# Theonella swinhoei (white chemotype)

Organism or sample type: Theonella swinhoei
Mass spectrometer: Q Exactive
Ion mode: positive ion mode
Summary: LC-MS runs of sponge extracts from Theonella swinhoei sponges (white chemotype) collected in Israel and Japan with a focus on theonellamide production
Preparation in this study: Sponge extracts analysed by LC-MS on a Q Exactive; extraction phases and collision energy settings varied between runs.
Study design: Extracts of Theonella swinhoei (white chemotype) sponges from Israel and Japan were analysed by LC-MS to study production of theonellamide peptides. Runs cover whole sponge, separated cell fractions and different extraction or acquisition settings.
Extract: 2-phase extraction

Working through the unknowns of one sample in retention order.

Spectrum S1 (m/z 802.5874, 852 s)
++++, > 60 %: m/z 283.2632 [C18H35O2+]
++, 5–25 %: m/z 89.0603 [C4H9O2+] / 133.0858 [C6H13O3+] / 284.2660
+, ≤ 5 %: m/z 70.0408 / 71.0864 / 92.0840 / 177.1115 / 523.5115 / 575.4745 / 647.2397
Result: Tentatively CCCCCCCCCCCCCCCC(=O)OCCOCCOCCOCCOCCOCCOCCOCCOCCOCCOCCOCCO or a related isomer (C40H80O14, [M+NH4]+). Likely class: Fatty Acyls. Confidence 0.52.
Chance of each structure for C40H80O14 [M+NH4]+: CCCCCCCCCCCCCCCC(=O)OCCOCCOCCOCCOCCOCCOCCOCCOCCOCCOCCOCCO, p=0.42; other, p=0.58

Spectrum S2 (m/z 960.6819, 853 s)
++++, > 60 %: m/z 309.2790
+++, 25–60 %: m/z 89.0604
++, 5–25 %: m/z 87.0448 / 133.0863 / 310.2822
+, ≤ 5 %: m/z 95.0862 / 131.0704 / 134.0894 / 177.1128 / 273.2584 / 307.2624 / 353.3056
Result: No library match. No formula scored well. By mass alone: 133.0863 C6H13O3+, 89.0604 C4H9O2+, 87.0448 C4H7O2+. Commonly read as 133.0863 (polyethylene glycol unit), 89.0604 (polyethylene glycol unit), though other structures fit.

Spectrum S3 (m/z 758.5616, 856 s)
++++, > 60 %: m/z 283.2634 [C18H35O2+]
++, 5–25 %: m/z 89.0604 [C4H9O2+] / 92.0844 / 133.0861 [C6H13O3+] / 284.2666
+, ≤ 5 %: m/z 81.1117 / 87.0445 / 177.1134 / 182.1600 / 195.0029 / 295.1015 / 295.3119 / 630.5876 / 667.6718
Result: Tentatively CCCCCCCCCCCCCCCC(=O)OCCOCCOCCOCCOCCOCCOCCOCCOCCOCCOCCO or a related isomer (C38H76O13, [M+NH4]+). Likely class: Fatty Acyls. Confidence 0.52.
Chance of each structure for C38H76O13 [M+NH4]+: CCCCCCCCCCCCCCCC(=O)OCCOCCOCCOCCOCCOCCOCCOCCOCCOCCOCCO, p=0.41; other, p=0.59

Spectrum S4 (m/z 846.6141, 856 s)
++++, > 60 %: m/z 283.2632 [C18H35O2+]
++, 5–25 %: m/z 89.0604 [C4H9O2+] / 92.0844 / 133.0864 [C6H13O3+] / 284.2667
+, ≤ 5 %: m/z 87.0446 / 97.9376 / 97.9962 / 177.1122 / 281.2462 / 332.0503 / 340.3598 / 363.4432
Result: Tentatively CCCCCCCCCCCCCCCC(=O)OCCOCCOCCOCCOCCOCCOCCOCCOCCOCCOCCOCCOCCO or a related isomer (C42H84O15, [M+NH4]+). Likely class: Fatty Acyls. Confidence 0.52.
Chance of each structure for C42H84O15 [M+NH4]+: CCCCCCCCCCCCCCCC(=O)OCCOCCOCCOCCOCCOCCOCCOCCOCCOCCOCCOCCOCCO, p=0.43; other, p=0.57

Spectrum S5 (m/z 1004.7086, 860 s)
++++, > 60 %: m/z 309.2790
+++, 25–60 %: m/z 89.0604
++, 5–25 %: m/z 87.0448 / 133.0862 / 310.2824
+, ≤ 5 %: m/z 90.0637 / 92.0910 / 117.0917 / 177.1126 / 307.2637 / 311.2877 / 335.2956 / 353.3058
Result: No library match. No formula scored well. By mass alone: 133.0862 C6H13O3+, 89.0604 C4H9O2+, 87.0448 C4H7O2+. Commonly read as 133.0862 (polyethylene glycol unit), 89.0604 (polyethylene glycol unit), though other structures fit.

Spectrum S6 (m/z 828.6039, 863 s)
++++, > 60 %: m/z 309.2790 [C20H37O2+]
+++, 25–60 %: m/z 89.0604 [C4H9O2+]
++, 5–25 %: m/z 133.0863 [C6H13O3+] / 310.2824
+, ≤ 5 %: m/z 87.0447 / 95.0861 / 109.1017 / 134.0892 / 177.1124 [C8H17O4+] / 307.2637 / 311.2859 / 335.2935 / 353.3057 / 551.5386
Result: Tentatively CCCCCCCCC=CCCCCCCCC(=O)OCCOCCOCCOCCOCCOCCOCCOCCOCCOCCOCCOCCO or a related isomer (C42H82O14, [M+NH4]+). Confidence 0.53.
Chance of each structure for C42H82O14 [M+NH4]+: CCCCCCCCC=CCCCCCCCC(=O)OCCOCCOCCOCCOCCOCCOCCOCCOCCOCCOCCOCCO, p=0.53; other, p=0.47

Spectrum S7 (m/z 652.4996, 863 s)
++++, > 60 %: m/z 309.2789 [C20H37O2+]
++, 5–25 %: m/z 89.0604 / 133.0862 / 310.2825
+, ≤ 5 %: m/z 177.1121 / 307.2638 / 311.2865 / 353.3055
Result: Tentatively CCCCCCCCC=CCCCCCCCC(=O)OCCOCCOCCOCCOCCOCCOCCOCCO or a related isomer (C34H66O10, [M+NH4]+). Likely class: Fatty Acyls. Confidence 0.53.
Chance of each structure for C34H66O10 [M+NH4]+: CCCCCCCCC=CCCCCCCCC(=O)OCCOCCOCCOCCOCCOCCOCCOCCO, p=0.47; other, p=0.53

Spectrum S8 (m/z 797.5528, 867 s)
++++, > 60 %: m/z 57.0708 [C4H9+] / 71.0864 [C5H11+] / 85.1019 [C6H13+]
+++, 25–60 %: m/z 57.0344 [C3H5O+] / 537.5262 [C35H69O3+] / 538.5278
++, 5–25 %: m/z 86.1054 / 99.1175 [C7H15+] / 170.0610 / 309.2778 / 536.5374 / 627.7233 / 632.2735 / 746.8986
Result: A weak lead: PI O-32:0, C41H81O12P, [M+H]+. Confidence 0.60.

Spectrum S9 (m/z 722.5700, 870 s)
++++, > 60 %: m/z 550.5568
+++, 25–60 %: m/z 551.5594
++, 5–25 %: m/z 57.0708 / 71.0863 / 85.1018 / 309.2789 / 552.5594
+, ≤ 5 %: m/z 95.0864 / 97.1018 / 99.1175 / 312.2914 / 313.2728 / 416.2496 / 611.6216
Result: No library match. No formula scored well. By mass alone: 85.1018 C6H13+, 71.0863 C5H11+, 57.0708 C4H9+.

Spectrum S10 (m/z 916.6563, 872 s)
++++, > 60 %: m/z 309.2790 [C20H37O2+]
++, 5–25 %: m/z 89.0604 [C4H9O2+] / 133.0862 [C6H13O3+] / 310.2823 / 311.2910
+, ≤ 5 %: m/z 87.0447 / 90.0636 / 131.0705 / 177.1127 [C8H17O4+] / 335.2928 / 353.3051
Result: Tentatively CCCCCCCCC=CCCCCCCCC(=O)OCCOCCOCCOCCOCCOCCOCCOCCOCCOCCOCCOCCOCCOCCO or a related isomer (C46H90O16, [M+NH4]+). Confidence 0.56.
Chance of each structure for C46H90O16 [M+NH4]+: CCCCCCCCC=CCCCCCCCC(=O)OCCOCCOCCOCCOCCOCCOCCOCCOCCOCCOCCOCCOCCOCCO, p=0.56; other, p=0.44

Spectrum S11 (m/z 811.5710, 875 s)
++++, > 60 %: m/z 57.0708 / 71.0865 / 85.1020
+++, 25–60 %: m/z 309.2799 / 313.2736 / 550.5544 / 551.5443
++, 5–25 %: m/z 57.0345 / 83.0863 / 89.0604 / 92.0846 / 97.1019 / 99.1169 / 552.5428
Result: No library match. No formula scored well. By mass alone: 99.1169 C7H15+, 97.1019 C7H13+, 89.0604 C4H9O2+, 85.1020 C6H13+, 83.0863 C6H11+, 71.0865 C5H11+, 57.0708 C4H9+.

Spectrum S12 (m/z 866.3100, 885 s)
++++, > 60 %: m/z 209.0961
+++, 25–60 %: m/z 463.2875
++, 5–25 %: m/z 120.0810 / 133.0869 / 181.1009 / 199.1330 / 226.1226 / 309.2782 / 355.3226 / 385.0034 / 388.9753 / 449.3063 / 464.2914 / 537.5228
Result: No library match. No formula scored well. By mass alone: 133.0869 C6H13O3+, 120.0810 C8H10N+.

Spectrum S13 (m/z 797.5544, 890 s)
++++, > 60 %: m/z 57.0708 [C4H9+] / 71.0863 [C5H11+] / 85.1019 [C6H13+]
+++, 25–60 %: m/z 537.5233
++, 5–25 %: m/z 57.0344 [C3H5O+] / 83.0858 [C6H11+] / 92.0908 / 99.1170 [C7H15+] / 177.0734 / 184.0729 / 309.2819 / 536.5411 / 538.5294 / 593.2575
Result: A weak lead: PI O-32:0, C41H81O12P, [M+H]+. Confidence 0.60.

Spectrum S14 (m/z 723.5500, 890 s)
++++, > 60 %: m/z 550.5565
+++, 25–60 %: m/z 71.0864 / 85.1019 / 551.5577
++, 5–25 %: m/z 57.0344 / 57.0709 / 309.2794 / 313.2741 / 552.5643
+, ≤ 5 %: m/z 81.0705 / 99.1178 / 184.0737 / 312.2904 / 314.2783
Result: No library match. Formula candidates: C41H75N2O8+ (score 0.16, explains 81%). By mass alone: 85.1019 C6H13+, 71.0864 C5H11+, 57.0344 C3H5O+.

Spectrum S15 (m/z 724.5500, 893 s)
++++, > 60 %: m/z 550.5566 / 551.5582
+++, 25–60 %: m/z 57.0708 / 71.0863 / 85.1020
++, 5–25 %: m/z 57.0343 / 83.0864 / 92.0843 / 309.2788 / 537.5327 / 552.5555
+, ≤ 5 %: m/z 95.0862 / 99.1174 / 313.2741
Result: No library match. Formula candidates: C45H74NO6+ (score 0.63, explains 78%). Assuming C45H74NO6+: peaks explained: 551.5582 C40H71+, 313.2741 C19H37O3+, 309.2788 C20H37O2+, 99.1174 C7H15+, 85.1020 C6H13+, 83.0864 C6H11+, 71.0863 C5H11+, 57.0708 C4H9+, 57.0343 C3H5O+.
